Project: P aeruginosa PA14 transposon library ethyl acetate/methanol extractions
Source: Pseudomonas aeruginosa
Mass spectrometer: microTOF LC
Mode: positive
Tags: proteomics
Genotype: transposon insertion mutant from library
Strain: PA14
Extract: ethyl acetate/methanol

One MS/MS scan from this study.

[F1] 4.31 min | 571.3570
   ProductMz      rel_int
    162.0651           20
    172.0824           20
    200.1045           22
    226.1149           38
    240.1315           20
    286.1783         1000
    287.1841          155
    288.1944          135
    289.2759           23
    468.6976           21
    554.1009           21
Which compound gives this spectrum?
C36H47N2O4+; most likely C18H23NO2 as [2M+H]+. No structure assigned. This ion alone may not settle the call. (p = 0.73).
Assigned peaks: 286.1783 = C18H24NO2+; 288.1944 = C18H26NO2+
